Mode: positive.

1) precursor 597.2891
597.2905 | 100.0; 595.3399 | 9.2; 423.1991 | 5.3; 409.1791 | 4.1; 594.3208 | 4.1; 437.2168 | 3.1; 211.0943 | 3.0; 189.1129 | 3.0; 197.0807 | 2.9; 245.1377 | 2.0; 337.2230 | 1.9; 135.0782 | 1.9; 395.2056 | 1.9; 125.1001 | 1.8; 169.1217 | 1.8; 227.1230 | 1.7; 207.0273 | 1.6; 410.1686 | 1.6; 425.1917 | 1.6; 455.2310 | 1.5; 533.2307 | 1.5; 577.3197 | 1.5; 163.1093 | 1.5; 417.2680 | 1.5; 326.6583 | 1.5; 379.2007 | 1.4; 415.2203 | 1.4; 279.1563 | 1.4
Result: Ion formula probably C28H46NaO12+. A better scan would help confirm this. Retention time: 4.7 min.

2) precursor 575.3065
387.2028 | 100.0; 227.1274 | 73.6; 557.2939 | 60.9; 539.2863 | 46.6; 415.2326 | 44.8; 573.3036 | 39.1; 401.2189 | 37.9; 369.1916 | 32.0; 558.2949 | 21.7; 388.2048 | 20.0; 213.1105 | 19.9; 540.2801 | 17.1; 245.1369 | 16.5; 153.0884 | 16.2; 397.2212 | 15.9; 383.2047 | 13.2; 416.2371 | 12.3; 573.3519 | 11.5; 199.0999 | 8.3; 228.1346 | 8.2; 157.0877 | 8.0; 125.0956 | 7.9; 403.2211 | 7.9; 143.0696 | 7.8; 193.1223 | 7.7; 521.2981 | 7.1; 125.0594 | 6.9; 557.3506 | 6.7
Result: Ion formula probably C28H47O12+. A better scan would help confirm this. Retention time: 4.7 min.
Peak formulas, by exact mass: 125.0594 C7H9O2+; 125.0956 C8H13O+; 143.0696 C7H11O3+; 193.1223 C12H17O2+; 227.1274 C12H19O4+; 245.1369 C12H21O5+; 369.1916 C19H29O7+; 383.2047 C20H31O7+ (loss of C8H16O5); 397.2212 C21H33O7+ (loss of C7H14O5); 415.2326 C21H35O8+ (loss of C7H12O4); 539.2863 C28H43O10+ (loss of 2 H2O); 557.2939 C28H45O11+ (loss of H2O)

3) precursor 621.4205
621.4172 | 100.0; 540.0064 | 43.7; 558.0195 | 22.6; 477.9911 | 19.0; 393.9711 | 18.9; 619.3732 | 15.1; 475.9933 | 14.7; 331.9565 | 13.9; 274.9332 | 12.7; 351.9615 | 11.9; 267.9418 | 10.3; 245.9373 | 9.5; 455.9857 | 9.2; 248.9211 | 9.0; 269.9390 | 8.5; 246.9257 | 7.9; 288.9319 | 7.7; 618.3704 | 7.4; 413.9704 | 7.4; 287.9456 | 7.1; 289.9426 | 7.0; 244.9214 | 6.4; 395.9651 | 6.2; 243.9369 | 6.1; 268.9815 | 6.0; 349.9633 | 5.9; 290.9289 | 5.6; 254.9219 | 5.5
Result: Ion formula probably C30H62NaO11+. Another ion of the same compound would help confirm this. Some main peaks are unassigned, so the spectrum may be mixed. Retention time: 4.8 min.

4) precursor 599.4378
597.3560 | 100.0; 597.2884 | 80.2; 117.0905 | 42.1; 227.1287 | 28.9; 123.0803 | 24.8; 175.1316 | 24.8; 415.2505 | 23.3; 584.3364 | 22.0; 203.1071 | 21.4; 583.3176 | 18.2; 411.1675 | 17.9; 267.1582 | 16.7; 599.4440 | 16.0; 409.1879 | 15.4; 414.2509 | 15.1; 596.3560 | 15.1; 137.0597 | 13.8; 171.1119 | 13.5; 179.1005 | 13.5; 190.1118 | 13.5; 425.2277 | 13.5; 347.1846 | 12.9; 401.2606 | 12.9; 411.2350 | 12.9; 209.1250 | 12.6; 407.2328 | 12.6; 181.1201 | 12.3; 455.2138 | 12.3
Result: Ion formula C30H63O11+; adduct and structure open. A better scan would help confirm this. Some main peaks are unassigned, so the spectrum may be mixed. Retention time: 4.8 min.

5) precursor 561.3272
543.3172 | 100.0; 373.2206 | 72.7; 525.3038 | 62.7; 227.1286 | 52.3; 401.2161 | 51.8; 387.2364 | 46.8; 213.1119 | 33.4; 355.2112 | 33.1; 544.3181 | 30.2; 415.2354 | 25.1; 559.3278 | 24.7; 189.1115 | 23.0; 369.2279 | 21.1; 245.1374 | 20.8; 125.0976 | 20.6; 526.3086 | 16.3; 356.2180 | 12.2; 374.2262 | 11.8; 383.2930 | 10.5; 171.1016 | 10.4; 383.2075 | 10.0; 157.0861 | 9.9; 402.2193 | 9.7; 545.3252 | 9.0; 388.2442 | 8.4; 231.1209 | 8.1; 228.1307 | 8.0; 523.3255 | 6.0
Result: Ion formula probably C28H49O11+. Retention time: 4.8 min.
Peak formulas, by exact mass: 157.0861 C8H13O3+; 171.1016 C9H15O3+; 189.1115 C9H17O4+; 213.1119 C11H17O4+; 245.1374 C12H21O5+; 355.2112 C19H31O6+; 356.2180 C19H32O6+•; 369.2279 C20H33O6+ (loss of C8H16O5); 373.2206 C19H33O7+ (loss of C9H16O4); 383.2075 C20H31O7+ (loss of C8H18O4); 383.2930 C26H39O2+ (loss of C2H10O9); 387.2364 C20H35O7+ (loss of C8H14O4); 401.2161 C20H33O8+ (loss of C8H16O3); 525.3038 C28H45O9+ (loss of 2 H2O); 543.3172 C28H47O10+ (loss of H2O)

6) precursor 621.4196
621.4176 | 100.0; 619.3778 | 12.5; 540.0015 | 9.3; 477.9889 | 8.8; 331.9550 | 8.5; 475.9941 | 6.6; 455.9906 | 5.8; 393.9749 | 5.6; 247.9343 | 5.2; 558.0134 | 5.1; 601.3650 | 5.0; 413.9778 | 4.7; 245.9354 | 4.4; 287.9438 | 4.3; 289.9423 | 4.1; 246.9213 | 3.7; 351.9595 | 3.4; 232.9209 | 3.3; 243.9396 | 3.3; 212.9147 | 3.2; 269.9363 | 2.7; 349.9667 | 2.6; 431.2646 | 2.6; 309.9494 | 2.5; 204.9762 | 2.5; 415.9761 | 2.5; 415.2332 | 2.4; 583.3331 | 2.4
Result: Ion formula probably C30H62NaO11+. Another ion of the same compound would help confirm this. Retention time: 4.8 min.

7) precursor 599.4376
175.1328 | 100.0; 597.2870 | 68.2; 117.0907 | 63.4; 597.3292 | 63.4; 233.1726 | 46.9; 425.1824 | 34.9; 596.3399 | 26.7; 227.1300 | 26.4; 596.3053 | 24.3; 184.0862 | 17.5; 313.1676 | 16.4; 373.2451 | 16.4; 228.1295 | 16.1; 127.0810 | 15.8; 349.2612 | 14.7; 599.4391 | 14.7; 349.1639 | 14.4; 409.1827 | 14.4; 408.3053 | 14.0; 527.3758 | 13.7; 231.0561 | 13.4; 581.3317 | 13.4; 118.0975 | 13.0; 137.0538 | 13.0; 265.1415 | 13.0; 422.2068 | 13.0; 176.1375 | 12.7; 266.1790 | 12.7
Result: Ion formula C30H63O11+; adduct and structure open. A better scan would help confirm this. Retention time: 4.8 min.

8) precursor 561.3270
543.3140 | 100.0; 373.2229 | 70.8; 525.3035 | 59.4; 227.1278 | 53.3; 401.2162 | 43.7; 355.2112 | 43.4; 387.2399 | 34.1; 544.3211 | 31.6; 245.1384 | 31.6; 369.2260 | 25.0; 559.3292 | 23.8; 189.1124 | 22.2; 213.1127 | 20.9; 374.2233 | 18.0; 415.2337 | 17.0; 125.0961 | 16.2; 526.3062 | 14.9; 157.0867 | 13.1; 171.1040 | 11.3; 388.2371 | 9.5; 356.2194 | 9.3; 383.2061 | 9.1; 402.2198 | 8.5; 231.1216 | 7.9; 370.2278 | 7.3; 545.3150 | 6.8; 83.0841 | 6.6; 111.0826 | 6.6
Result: Ion formula probably C28H49O11+. Retention time: 4.8 min.
Peak formulas, by exact mass: 125.0961 C8H13O+; 189.1124 C9H17O4+; 213.1127 C11H17O4+; 227.1278 C12H19O4+; 231.1216 C11H19O5+; 245.1384 C12H21O5+; 355.2112 C19H31O6+; 369.2260 C20H33O6+ (loss of C8H16O5); 373.2229 C19H33O7+ (loss of C9H16O4); 383.2061 C20H31O7+ (loss of C8H18O4); 401.2162 C20H33O8+ (loss of C8H16O3); 415.2337 C21H35O8+ (loss of C7H14O3); 525.3035 C28H45O9+ (loss of 2 H2O); 543.3140 C28H47O10+ (loss of H2O); 544.3211 C28H48O10+•

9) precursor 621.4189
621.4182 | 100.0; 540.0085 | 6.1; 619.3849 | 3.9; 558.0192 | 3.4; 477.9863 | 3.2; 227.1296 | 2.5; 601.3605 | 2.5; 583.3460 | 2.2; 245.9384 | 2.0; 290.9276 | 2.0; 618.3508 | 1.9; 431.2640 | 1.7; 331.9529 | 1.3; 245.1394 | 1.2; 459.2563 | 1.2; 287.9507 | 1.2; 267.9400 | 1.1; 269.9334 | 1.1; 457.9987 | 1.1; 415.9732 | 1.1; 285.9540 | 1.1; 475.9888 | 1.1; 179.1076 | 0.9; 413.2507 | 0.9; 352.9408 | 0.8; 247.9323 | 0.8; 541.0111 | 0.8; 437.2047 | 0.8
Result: Ion formula probably C30H62NaO11+. Another ion of the same compound would help confirm this. Retention time: 4.8 min.

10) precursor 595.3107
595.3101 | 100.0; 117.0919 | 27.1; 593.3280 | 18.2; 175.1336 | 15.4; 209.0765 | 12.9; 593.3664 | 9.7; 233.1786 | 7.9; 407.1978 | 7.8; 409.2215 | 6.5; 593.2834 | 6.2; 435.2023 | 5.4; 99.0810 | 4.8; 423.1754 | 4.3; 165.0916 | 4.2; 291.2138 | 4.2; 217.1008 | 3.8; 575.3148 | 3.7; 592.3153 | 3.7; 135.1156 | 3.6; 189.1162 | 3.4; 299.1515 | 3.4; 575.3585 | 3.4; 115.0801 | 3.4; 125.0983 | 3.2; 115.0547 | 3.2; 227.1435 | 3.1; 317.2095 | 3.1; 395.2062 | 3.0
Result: Fragments with one fitting formula: 115.0547 C9H7+, 99.0810 C6H11O+. No confident formula. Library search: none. Retention time: 4.8 min.

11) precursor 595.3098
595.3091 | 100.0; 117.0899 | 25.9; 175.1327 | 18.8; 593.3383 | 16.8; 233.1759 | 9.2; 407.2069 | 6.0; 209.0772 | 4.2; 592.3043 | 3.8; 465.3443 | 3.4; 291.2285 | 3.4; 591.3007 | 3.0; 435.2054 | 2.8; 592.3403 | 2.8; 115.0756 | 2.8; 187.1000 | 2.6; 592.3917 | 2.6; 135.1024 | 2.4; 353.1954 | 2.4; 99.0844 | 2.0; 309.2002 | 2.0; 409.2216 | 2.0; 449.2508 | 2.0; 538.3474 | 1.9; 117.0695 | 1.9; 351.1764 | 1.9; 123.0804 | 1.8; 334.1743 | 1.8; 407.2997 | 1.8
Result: Ion formula probably C29H48NaO11+. Retention time: 4.8 min.
Peak formulas, by exact mass: 115.0756 C6H11O2+; 117.0695 C9H9+; 117.0899 C6H13O2+; 123.0804 C8H11O+; 175.1327 C9H19O3+; 209.0772 C9H14NaO4+; 291.2285 C17H32NaO2+; 351.1764 C17H28NaO6+; 353.1954 C19H29O6+; 407.2069 C22H31O7+ (loss of C7H17NaO4); 407.2997 C21H43O7+ (loss of C8H5NaO4); 409.2216 C22H33O7+ (loss of C7H15NaO4); 449.2508 C23H38NaO7+ (loss of C6H10O4); 595.3091 C29H48NaO11+ (precursor)

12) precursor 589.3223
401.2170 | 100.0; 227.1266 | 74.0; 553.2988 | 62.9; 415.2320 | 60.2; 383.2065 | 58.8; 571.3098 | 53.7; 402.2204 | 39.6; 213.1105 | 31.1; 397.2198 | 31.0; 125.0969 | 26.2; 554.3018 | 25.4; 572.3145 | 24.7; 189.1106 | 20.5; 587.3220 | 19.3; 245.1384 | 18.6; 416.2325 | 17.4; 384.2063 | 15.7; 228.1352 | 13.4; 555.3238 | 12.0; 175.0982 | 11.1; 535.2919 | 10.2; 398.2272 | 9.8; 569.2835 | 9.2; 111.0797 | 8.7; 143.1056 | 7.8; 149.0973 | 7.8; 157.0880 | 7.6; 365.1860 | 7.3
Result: Ion formula probably C29H49O12+. Retention time: 4.9 min.
Peak formulas, by exact mass: 111.0797 C7H11O+; 125.0969 C8H13O+; 143.1056 C8H15O2+; 227.1266 C12H19O4+; 245.1384 C12H21O5+; 383.2065 C20H31O7+; 397.2198 C21H33O7+ (loss of C8H16O5); 401.2170 C20H33O8+ (loss of C9H16O4); 415.2320 C21H35O8+ (loss of C8H14O4); 553.2988 C29H45O10+ (loss of 2 H2O); 571.3098 C29H47O11+ (loss of H2O)

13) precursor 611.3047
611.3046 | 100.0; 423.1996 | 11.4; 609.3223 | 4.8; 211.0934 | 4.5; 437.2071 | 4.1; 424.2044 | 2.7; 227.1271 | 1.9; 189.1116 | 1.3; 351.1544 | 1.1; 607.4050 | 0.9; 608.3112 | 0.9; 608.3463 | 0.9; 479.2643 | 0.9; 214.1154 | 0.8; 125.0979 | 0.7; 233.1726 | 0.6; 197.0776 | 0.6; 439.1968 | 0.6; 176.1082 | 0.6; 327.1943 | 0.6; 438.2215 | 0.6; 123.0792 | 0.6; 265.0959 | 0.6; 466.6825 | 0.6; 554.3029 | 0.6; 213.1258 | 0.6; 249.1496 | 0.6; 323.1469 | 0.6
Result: Ion formula probably C29H48NaO12+. Retention time: 4.9 min.
Peak formulas, by exact mass: 189.1116 C9H17O4+; 197.0776 C8H14NaO4+; 211.0934 C9H16NaO4+; 227.1271 C12H19O4+; 327.1943 C21H27O3+; 439.1968 C22H31O9+ (loss of C7H17NaO3); 479.2643 C26H39O8+ (loss of C3H9NaO4); 611.3046 C29H48NaO12+ (precursor)

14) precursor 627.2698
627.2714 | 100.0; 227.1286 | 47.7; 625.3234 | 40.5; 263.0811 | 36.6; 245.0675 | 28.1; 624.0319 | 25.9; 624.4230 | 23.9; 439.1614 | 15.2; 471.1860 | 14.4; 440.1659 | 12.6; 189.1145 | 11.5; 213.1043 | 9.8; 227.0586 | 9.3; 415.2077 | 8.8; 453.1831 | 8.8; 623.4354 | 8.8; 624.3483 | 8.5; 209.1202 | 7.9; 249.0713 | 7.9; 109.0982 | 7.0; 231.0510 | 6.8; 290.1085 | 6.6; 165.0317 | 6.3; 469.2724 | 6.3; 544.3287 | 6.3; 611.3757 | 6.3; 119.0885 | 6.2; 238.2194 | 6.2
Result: Ion formula probably C36H39N2O8+. Another ion of the same compound would help confirm this. Retention time: 4.9 min.

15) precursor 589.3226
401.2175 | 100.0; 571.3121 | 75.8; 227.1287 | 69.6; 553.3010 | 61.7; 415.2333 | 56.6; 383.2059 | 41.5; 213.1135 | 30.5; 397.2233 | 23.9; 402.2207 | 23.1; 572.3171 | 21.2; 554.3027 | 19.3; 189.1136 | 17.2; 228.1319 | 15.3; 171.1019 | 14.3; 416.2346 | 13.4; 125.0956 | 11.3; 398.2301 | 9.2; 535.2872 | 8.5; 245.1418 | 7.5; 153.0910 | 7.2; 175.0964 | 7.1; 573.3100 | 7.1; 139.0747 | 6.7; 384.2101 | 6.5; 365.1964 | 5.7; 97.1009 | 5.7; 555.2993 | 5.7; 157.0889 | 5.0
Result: Ion formula probably C29H49O12+. Retention time: 4.9 min.
Peak formulas, by exact mass: 97.1009 C7H13+; 125.0956 C8H13O+; 139.0747 C8H11O2+; 153.0910 C9H13O2+; 171.1019 C9H15O3+; 175.0964 C8H15O4+; 365.1964 C20H29O6+; 383.2059 C20H31O7+; 401.2175 C20H33O8+ (loss of C9H16O4); 415.2333 C21H35O8+ (loss of C8H14O4); 535.2872 C29H43O9+ (loss of 3 H2O); 553.3010 C29H45O10+ (loss of 2 H2O); 571.3121 C29H47O11+ (loss of H2O)

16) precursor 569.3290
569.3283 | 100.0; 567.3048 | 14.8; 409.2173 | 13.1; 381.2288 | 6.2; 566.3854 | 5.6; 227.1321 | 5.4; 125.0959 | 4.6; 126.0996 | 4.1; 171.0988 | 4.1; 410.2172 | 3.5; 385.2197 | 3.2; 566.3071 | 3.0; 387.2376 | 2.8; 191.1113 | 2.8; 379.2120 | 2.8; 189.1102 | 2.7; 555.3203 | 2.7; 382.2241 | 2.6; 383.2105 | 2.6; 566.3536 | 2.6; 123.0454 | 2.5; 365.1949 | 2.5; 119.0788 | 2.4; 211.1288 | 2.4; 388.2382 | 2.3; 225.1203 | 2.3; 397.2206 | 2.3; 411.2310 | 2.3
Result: Ion formula probably C30H49O10+. A better scan would help confirm this. Retention time: 4.9 min.

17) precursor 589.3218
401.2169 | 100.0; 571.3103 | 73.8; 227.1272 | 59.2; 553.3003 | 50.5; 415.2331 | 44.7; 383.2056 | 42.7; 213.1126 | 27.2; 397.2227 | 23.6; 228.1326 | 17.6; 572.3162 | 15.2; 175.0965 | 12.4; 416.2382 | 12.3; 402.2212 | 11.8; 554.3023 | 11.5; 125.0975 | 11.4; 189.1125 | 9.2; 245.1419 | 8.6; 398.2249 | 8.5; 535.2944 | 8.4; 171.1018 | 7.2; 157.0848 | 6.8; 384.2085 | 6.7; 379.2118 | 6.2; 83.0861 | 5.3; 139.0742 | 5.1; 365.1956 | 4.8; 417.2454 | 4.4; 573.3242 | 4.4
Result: Ion formula probably C29H49O12+. Retention time: 4.9 min.
Peak formulas, by exact mass: 83.0861 C6H11+; 139.0742 C8H11O2+; 157.0848 C8H13O3+; 171.1018 C9H15O3+; 175.0965 C8H15O4+; 189.1125 C9H17O4+; 213.1126 C11H17O4+; 227.1272 C12H19O4+; 365.1956 C20H29O6+; 379.2118 C21H31O6+; 383.2056 C20H31O7+; 397.2227 C21H33O7+ (loss of C8H16O5); 401.2169 C20H33O8+ (loss of C9H16O4); 415.2331 C21H35O8+ (loss of C8H14O4); 553.3003 C29H45O10+ (loss of 2 H2O); 571.3103 C29H47O11+ (loss of H2O)

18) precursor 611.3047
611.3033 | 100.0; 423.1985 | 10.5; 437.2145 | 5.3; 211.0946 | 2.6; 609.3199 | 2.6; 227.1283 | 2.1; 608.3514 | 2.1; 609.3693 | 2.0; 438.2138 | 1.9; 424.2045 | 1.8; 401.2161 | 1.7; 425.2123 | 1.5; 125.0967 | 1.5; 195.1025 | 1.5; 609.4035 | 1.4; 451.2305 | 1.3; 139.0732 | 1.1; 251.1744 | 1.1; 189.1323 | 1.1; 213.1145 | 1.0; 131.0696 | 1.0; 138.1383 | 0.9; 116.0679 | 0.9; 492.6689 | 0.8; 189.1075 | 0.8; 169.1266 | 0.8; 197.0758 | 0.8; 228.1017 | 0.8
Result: Ion formula probably C29H48NaO12+. Retention time: 4.9 min.
Peak formulas, by exact mass: 125.0967 C8H13O+; 131.0696 C6H11O3+; 139.0732 C6H12NaO2+; 211.0946 C9H16NaO4+; 227.1283 C12H19O4+; 401.2161 C20H33O8+; 423.1985 C20H32NaO8+ (loss of C9H16O4); 425.2123 C20H34NaO8+ (loss of C9H14O4); 611.3033 C29H48NaO12+ (precursor)

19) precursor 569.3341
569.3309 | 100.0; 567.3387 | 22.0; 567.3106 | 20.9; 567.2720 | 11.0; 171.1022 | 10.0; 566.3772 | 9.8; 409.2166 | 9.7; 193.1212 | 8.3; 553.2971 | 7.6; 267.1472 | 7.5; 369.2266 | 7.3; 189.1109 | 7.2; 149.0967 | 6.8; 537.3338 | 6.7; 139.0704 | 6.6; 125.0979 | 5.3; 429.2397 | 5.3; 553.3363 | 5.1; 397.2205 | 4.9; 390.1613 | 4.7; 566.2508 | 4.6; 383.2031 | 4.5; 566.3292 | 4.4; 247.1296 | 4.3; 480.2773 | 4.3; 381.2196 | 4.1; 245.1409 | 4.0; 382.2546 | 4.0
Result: Ion formula probably C30H49O10+. A better scan would help confirm this. Retention time: 4.9 min.
